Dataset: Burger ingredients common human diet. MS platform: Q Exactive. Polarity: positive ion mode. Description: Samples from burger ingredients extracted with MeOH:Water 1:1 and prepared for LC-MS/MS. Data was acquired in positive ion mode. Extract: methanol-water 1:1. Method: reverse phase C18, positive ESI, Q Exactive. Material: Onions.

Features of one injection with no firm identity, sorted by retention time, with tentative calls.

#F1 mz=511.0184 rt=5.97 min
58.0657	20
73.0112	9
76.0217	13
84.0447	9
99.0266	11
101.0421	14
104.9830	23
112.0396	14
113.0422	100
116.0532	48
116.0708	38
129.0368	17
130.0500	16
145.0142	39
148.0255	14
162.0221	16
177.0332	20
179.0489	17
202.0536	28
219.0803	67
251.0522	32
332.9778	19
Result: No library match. Formula: undetermined. Fragments with one fitting formula: 130.0500 C5H8NO3+, 116.0708 C5H10NO2+, 112.0396 C5H6NO2+, 84.0447 C4H6NO+, 58.0657 C3H8N+.

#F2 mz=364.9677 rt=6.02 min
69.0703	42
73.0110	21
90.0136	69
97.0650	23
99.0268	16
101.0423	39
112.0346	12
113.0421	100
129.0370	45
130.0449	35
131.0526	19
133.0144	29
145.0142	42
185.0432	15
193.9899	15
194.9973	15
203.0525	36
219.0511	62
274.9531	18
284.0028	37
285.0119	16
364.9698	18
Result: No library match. Formula: undetermined. Mass differences fit SO3 to 285.0119. Fragments with one fitting formula: 97.0650 C6H9O+, 69.0703 C5H9+.

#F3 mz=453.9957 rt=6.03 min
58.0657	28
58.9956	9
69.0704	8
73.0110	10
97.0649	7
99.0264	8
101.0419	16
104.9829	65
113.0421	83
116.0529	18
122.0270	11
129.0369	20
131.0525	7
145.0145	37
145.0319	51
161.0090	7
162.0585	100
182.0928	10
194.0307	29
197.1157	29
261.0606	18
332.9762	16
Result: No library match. Formula: undetermined. Fragments with one fitting formula: 97.0649 C6H9O+, 69.0704 C5H9+, 58.0657 C3H8N+.
